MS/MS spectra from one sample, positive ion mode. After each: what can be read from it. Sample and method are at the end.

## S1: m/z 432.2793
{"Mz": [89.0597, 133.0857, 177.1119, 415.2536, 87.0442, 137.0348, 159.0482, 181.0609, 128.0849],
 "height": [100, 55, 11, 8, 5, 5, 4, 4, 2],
 "ion": ["C4H9O2+", "C6H13O3+", "C8H17O4+", "C18H39O10+ (NH3 lost)", "C4H7O2+", "", "", "", ""]}
Interpretation: Likely Nonaethylene glycol, OCCOCCOCCOCCOCCOCCOCCOCCOCCO (C18H38O10, [M+NH4]+). Likely class: Organooxygen compounds. Retention time: 201 s.
Structure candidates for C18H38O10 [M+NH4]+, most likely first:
- Nonaethylene glycol, OCCOCCOCCOCCOCCOCCOCCOCCOCCO: 87%
- none of these: 13%

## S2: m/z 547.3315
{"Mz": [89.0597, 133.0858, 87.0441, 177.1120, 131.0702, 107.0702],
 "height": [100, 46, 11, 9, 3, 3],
 "ion": ["C4H9O2+", "C6H13O3+", "C4H7O2+", "C8H17O4+", "", ""]}
Interpretation: Likely dodecaethylene glycol, OCCOCCOCCOCCOCCOCCOCCOCCOCCOCCOCCOCCO (C24H50O13, [M+H]+). Likely class: Organooxygen compounds. Retention time: 202 s.
Structure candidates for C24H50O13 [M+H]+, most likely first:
- dodecaethylene glycol, OCCOCCOCCOCCOCCOCCOCCOCCOCCOCCOCCOCCO: 84%
- none of these: 16%

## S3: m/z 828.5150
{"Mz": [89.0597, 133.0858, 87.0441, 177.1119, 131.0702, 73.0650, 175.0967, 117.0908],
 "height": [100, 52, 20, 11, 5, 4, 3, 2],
 "ion": ["C4H9O2+", "C6H13O3+", "C4H7O2+", "C8H17O4+", "C6H11O3+", "", "", ""]}
Interpretation: Likely OCCOCCOCCOCCOCCOCCOCCOCCOCCOCCOCCOCCOCCOCCOCCOCCOCCOCCO (C36H74O19, [M+NH4]+). Retention time: 203 s.
Structure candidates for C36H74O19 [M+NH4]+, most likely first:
- OCCOCCOCCOCCOCCOCCOCCOCCOCCOCCOCCOCCOCCOCCOCCOCCOCCOCCO: 70%
- none of these: 30%

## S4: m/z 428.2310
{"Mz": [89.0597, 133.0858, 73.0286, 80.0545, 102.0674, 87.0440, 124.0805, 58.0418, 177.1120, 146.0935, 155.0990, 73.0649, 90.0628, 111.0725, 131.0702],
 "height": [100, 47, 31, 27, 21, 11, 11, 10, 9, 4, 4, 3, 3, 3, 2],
 "ion": ["", "", "C3H5O2+", "", "", "C4H7O2+", "", "", "", "", "", "", "", "", ""]}
Interpretation: Ion formula probably C25H31N3NaO2+. This ion alone may not settle the call. Retention time: 205 s.

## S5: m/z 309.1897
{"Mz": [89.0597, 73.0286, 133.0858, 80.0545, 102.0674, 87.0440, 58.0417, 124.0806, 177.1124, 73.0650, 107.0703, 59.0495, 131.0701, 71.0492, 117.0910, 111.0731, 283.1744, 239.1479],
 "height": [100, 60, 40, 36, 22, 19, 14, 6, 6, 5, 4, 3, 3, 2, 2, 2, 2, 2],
 "ion": ["C4H9O2+", "C3H5O2+", "C6H13O3+ (C8H16O4 lost)", "", "", "C4H7O2+", "", "", "C8H17O4+ (C6H12O3 lost)", "C4H9O+", "", "", "", "", "", "", "", ""]}
Interpretation: Composition C14H29O7+; not identified further. Retention time: 205 s.
Structure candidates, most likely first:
- heptaethylene glycol, OCCOCCOCCOCCOCCOCCOCCO as [M+H-H2O]+: 30%
- 21-Crown-7, C1COCCOCCOCCOCCOCCOCCO1 as [M+H]+: 12%
- C=COCCOCCOCCOCCOCCOCCO as [M+H]+: 3%
- none of these: 55%

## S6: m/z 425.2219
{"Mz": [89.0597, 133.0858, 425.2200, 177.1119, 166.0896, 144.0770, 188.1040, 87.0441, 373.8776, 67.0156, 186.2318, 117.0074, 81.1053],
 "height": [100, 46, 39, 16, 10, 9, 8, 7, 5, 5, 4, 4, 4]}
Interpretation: Fragments with one fitting formula: 133.0858 C6H13O3+, 89.0597 C4H9O2+, 87.0441 C4H7O2+. Candidate ion formulas, none certain: C20H33N4O4S+ 0.12. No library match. Retention time: 206 s.

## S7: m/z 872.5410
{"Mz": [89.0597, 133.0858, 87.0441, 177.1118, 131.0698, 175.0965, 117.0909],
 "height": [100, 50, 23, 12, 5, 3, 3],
 "ion": ["C4H9O2+", "C6H13O3+", "C4H7O2+", "C8H17O4+", "C6H11O3+", "", ""]}
Interpretation: Likely OCCOCCOCCOCCOCCOCCOCCOCCOCCOCCOCCOCCOCCOCCOCCOCCOCCOCCOCCO (C38H78O20, [M+NH4]+). Retention time: 207 s.
Structure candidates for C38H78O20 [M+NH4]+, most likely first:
- OCCOCCOCCOCCOCCOCCOCCOCCOCCOCCOCCOCCOCCOCCOCCOCCOCCOCCOCCO: 73%
- none of these: 27%

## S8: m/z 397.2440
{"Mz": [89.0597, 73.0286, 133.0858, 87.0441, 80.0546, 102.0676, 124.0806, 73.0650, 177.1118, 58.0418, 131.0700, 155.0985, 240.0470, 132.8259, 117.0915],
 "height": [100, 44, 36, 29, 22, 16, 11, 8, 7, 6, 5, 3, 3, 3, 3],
 "ion": ["", "C3H5O2+", "", "C4H7O2+", "", "", "", "C4H9O+", "", "", "C6H11O3+", "", "", "", ""]}
Interpretation: Ion formula probably C19H33N4O5+. This scan alone may not settle the call. Retention time: 208 s.

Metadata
Source given for the study: environmental samples
Acquired on: Q Exactive
Method: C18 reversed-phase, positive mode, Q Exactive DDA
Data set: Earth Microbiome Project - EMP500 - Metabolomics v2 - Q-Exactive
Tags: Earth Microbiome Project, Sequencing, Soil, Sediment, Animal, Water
